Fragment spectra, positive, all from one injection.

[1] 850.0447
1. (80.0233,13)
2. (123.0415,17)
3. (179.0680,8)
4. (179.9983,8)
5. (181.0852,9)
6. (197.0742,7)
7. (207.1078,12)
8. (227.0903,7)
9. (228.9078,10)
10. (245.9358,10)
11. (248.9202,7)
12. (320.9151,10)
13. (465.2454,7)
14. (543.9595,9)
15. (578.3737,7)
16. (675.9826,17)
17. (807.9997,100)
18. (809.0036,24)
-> Mass differences fit C3H6 to 807.9997. RT 459 s.

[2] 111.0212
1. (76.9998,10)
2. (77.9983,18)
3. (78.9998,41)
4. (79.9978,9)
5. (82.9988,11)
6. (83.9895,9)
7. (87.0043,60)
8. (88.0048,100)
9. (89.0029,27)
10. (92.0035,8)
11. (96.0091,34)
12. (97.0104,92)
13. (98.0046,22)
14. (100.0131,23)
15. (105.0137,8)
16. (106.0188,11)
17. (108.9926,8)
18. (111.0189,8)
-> Small ions: 96.0091 C4H2NO2+. RT 363 s.

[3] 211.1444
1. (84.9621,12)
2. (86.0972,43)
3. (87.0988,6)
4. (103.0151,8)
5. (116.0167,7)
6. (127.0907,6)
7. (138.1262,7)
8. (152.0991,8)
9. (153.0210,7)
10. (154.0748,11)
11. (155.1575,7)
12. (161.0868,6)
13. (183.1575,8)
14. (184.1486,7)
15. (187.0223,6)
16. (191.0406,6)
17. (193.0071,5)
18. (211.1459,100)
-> Likely formula C11H18N2O2 ([M+H]+, ion C11H19N2O2+). RT 329 s.

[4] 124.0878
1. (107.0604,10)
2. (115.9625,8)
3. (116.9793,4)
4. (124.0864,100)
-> Tentative composition C6H10N3+. A better scan would help confirm this. RT 461 s.

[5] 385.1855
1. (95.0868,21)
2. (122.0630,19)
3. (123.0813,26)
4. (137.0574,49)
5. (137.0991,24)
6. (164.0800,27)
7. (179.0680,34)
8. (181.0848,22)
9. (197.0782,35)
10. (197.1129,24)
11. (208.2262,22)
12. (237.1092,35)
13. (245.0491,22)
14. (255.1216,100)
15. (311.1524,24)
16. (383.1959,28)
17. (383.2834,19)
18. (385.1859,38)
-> Tentative composition C19H29O8+. A better scan would help confirm this. Some main peaks are unassigned, so the spectrum may be mixed. RT 434 s.

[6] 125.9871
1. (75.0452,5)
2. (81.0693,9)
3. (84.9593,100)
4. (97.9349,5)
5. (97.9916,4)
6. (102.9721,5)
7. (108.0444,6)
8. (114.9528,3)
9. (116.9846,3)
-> Probably not a sample metabolite as such: calcium adduct ion, CaC3H4NO2+. Confidence 0.65. RT 299 s.

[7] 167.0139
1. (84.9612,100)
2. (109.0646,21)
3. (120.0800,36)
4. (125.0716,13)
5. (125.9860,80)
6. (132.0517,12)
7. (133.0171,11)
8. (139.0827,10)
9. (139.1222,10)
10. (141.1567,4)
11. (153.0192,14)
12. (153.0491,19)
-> Likely inorganic or metal-containing ion. A better scan would help confirm this. Confidence 0.73. RT 297 s.

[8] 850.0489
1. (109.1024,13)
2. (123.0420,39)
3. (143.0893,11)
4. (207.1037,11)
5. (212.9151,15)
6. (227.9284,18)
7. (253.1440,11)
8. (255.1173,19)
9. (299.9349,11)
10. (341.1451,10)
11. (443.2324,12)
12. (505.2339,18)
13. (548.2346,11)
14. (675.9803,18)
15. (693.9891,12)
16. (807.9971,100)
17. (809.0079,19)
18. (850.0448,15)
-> Small ions: 109.1024 C8H13+. RT 453 s.

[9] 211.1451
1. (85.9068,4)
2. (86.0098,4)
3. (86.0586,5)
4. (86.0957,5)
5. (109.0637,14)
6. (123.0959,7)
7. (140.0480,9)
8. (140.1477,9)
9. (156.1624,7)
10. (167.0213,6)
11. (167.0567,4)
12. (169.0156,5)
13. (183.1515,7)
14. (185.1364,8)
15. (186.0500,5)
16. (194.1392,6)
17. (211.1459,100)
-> Ion formula C11H19N2O2+; adduct and structure open. A better scan would help confirm this. RT 362 s.

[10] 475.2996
1. (123.0407,17)
2. (137.0099,7)
3. (137.0572,10)
4. (175.0195,8)
5. (187.1187,8)
6. (212.1058,8)
7. (221.0558,8)
8. (251.0482,100)
9. (252.0485,17)
10. (307.1090,25) (C16H20O4P+)
11. (363.1737,76) (C20H28O4P+)
12. (364.1731,15)
13. (366.1838,8)
14. (419.2320,38)
15. (420.2407,14) (C24H37O4P+•)
16. (421.2405,7)
17. (473.2437,19)
18. (475.3048,9)
-> Tentative composition C28H44O4P+. Confidence 0.79. RT 390 s.
Candidates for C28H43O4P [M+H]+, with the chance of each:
- CC(C)(C)CC(C)(C)c1ccc(OP(=O)(O)Oc2ccc(C(C)(C)CC(C)(C)C)cc2)cc1 (0.18)
- bis(4-octylphenyl) hydrogen phosphate, CCCCCCCCc1ccc(OP(=O)(O)Oc2ccc(CCCCCCCC)cc2)cc1 (0.07)
- bis(4-tert-butylphenyl) 2-ethylhexyl phosphate, CCCCC(CC)COP(=O)(Oc1ccc(C(C)(C)C)cc1)Oc1ccc(C(C)(C)C)cc1 (0.06)
- bis(2,4-ditert-butylphenyl) hydrogen phosphate, CC(C)(C)c1ccc(OP(=O)(O)Oc2ccc(C(C)(C)C)cc2C(C)(C)C)c(C(C)(C)C)c1 (0.05)
- not listed (0.64)

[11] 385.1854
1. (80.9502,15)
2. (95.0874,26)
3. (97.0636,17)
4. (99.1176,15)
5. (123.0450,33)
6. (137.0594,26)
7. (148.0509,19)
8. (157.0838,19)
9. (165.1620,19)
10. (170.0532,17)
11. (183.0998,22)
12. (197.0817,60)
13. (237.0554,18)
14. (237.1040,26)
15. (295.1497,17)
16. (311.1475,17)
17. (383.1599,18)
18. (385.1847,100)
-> Tentative composition C19H29O8+. A better scan would help confirm this. Some main peaks are unassigned, so the spectrum may be mixed. RT 413 s.

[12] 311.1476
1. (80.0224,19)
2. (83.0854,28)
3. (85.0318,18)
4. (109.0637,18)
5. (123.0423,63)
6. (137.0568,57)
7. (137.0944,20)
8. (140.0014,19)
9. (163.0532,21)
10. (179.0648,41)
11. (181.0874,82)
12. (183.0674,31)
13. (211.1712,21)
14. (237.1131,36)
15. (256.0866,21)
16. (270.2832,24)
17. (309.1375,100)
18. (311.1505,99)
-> Small ions: 83.0854 C6H11+. RT 452 s.

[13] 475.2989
1. (97.0648,9) (C6H9O+)
2. (118.0737,4)
3. (123.0459,5)
4. (137.0574,5)
5. (233.0405,4)
6. (251.0484,48)
7. (252.0512,6)
8. (255.1211,4)
9. (269.0622,5)
10. (307.1094,27) (C16H20O4P+)
11. (308.1071,6)
12. (363.0799,4)
13. (363.1729,100) (C20H28O4P+)
14. (364.1759,23)
15. (419.2344,48) (C24H36O4P+)
16. (420.2492,13)
17. (473.2303,6)
18. (473.2869,5)
-> Likely formula C28H43O4P ([M+H]+, ion C28H44O4P+). Confidence 0.86. RT 389 s.
Candidates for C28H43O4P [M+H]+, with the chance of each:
- bis(2,4-ditert-butylphenyl) hydrogen phosphate, CC(C)(C)c1ccc(OP(=O)(O)Oc2ccc(C(C)(C)C)cc2C(C)(C)C)c(C(C)(C)C)c1 (0.30)
- bis(2,6-ditert-butylphenyl) hydrogen phosphate, CC(C)(C)c1cccc(C(C)(C)C)c1OP(=O)(O)Oc1c(C(C)(C)C)cccc1C(C)(C)C (0.07)
- CC(C)(C)CC(C)(C)c1ccc(OP(=O)(O)Oc2ccc(C(C)(C)CC(C)(C)C)cc2)cc1 (0.04)
- bis(3,5-ditert-butylphenyl) hydrogen phosphate, CC(C)(C)c1cc(OP(=O)(O)Oc2cc(C(C)(C)C)cc(C(C)(C)C)c2)cc(C(C)(C)C)c1 (0.03)
- not listed (0.56)

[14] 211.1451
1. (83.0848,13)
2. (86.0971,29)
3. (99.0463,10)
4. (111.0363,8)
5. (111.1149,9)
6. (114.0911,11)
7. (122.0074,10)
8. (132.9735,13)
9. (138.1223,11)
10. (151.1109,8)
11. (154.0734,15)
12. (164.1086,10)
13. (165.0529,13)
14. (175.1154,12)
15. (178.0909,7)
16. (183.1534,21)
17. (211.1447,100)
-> Tentative composition C11H19N2O2+. RT 391 s.

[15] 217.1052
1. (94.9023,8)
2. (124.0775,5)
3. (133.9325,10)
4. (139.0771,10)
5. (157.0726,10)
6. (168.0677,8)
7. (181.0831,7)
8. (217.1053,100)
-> Tentative composition C6H13N6O3+. RT 447 s.

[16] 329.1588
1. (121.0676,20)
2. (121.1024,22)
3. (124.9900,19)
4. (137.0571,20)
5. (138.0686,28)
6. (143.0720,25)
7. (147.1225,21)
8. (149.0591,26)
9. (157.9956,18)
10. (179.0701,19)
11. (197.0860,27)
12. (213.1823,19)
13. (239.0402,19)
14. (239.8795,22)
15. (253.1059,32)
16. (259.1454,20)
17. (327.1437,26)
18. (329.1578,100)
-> Small ions: 121.1024 C9H13+. RT 444 s.

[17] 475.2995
1. (91.0532,6)
2. (97.0675,7)
3. (137.0560,6)
4. (147.1162,7) (C11H15+)
5. (153.0724,6)
6. (186.9734,8)
7. (251.0487,90)
8. (252.0540,21)
9. (285.1304,8)
10. (307.1117,24) (C16H20O4P+)
11. (308.1160,6)
12. (363.1350,6)
13. (363.1727,100) (C20H28O4P+)
14. (364.1760,15)
15. (365.1783,6)
16. (419.2357,39) (C24H36O4P+)
17. (420.2408,9)
18. (475.3051,17)
-> Likely formula C28H43O4P ([M+H]+, ion C28H44O4P+). Confidence 0.85. RT 388 s.
Candidates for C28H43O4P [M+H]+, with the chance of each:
- bis(2,4-ditert-butylphenyl) hydrogen phosphate, CC(C)(C)c1ccc(OP(=O)(O)Oc2ccc(C(C)(C)C)cc2C(C)(C)C)c(C(C)(C)C)c1 (0.30)
- bis(2,6-ditert-butylphenyl) hydrogen phosphate, CC(C)(C)c1cccc(C(C)(C)C)c1OP(=O)(O)Oc1c(C(C)(C)C)cccc1C(C)(C)C (0.07)
- CC(C)(C)CC(C)(C)c1ccc(OP(=O)(O)Oc2ccc(C(C)(C)CC(C)(C)C)cc2)cc1 (0.04)
- bis(3,5-ditert-butylphenyl) hydrogen phosphate, CC(C)(C)c1cc(OP(=O)(O)Oc2cc(C(C)(C)C)cc(C(C)(C)C)c2)cc(C(C)(C)C)c1 (0.03)
- not listed (0.56)

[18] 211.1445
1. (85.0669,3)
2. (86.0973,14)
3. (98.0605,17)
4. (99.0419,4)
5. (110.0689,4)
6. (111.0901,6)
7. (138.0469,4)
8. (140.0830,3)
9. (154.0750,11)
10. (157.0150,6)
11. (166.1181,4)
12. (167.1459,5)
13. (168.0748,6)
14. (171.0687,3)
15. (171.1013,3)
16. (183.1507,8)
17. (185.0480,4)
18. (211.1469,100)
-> Candidate ion formulas, none certain: C11H19N2O2+ (41% of fragment height). Mass differences fit CO to 183.1507. Small ions: 98.0605 C5H8NO+, 86.0973 C5H12N+. Commonly read as 86.0973 (leucine or isoleucine immonium), though other structures fit. RT 392 s.

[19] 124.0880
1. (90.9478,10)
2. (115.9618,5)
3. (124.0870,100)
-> Tentative composition C6H10N3+. A better scan would help confirm this. RT 416 s.

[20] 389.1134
1. (101.0602,14) (C5H9O2+)
2. (113.0675,16)
3. (123.0843,12)
4. (149.0440,18)
5. (173.0317,12) (C7H4F3N2+)
6. (175.0916,15) (C12H12F+)
7. (207.0352,22)
8. (209.0099,12)
9. (223.0646,100)
10. (224.0619,15)
11. (225.0439,57) (C13H7NO3+•)
12. (251.9903,14)
13. (267.0040,12)
14. (297.0931,13) (C18H14FO3+)
15. (299.0600,31)
16. (386.3986,12)
17. (387.1885,20)
18. (387.4030,12)
-> Tentative composition C20H16F3N2O3+. A better scan would help confirm this. Confidence 0.83. RT 326 s.
Candidates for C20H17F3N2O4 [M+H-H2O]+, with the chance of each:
- floctafenine, O=C(OCC(O)CO)c1ccccc1Nc1ccnc2c(C(F)(F)F)cccc12 (0.17)
- not listed (0.83)

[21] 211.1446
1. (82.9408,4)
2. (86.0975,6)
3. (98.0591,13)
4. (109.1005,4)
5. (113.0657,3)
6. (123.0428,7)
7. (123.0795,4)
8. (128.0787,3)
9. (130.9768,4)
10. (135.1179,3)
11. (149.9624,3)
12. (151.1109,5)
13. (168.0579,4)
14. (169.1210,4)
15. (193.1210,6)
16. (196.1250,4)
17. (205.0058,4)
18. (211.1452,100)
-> Tentative composition C11H19N2O2+. RT 457 s.

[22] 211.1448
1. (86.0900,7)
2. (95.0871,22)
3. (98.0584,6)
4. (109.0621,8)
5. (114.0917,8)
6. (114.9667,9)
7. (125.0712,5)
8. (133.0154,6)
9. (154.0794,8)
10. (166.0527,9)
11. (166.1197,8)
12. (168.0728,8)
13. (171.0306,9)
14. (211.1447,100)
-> Ion formula C11H19N2O2+; adduct and structure open. A better scan would help confirm this. RT 327 s.

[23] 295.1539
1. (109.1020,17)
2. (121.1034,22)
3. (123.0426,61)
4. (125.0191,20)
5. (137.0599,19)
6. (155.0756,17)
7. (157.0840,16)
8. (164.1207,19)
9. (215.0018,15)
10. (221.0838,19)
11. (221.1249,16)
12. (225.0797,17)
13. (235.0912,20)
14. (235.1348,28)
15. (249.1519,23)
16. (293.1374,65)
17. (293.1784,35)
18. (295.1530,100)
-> Tentative composition C16H23O5+. RT 434 s.

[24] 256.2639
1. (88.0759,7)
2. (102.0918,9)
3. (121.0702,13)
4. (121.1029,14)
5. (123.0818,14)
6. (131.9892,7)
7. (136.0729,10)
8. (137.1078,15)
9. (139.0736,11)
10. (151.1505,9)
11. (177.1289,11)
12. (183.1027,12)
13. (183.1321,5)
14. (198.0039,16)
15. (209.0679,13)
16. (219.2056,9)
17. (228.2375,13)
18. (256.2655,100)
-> Tentative composition C16H34NO+. A better scan would help confirm this. RT 381 s.

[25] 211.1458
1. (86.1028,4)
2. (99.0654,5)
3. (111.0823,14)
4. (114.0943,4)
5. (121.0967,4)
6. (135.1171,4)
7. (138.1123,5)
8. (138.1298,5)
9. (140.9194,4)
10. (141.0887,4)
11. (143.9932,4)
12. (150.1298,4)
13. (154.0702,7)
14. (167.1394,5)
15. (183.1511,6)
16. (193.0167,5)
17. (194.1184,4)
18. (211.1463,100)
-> Mass differences fit NH3 to 194.1184, CO to 183.1511. Small ions: 135.1171 C10H15+, 121.0967 C4H13N2O2+. RT 329 s.

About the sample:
Species: Eggerthella lenta
MS platform: maXis
Preparation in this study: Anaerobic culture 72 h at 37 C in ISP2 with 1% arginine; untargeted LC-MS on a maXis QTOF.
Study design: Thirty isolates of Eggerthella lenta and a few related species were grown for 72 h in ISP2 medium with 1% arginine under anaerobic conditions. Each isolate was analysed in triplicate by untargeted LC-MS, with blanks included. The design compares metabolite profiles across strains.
Method: maXis
Medium: ISP2 with 1% arginine
Strain: W1BHI6
Time: 72 h
Setting: anaerobic, 37 C
Title: UCSF E lenta cultures of 30 isolates
Repository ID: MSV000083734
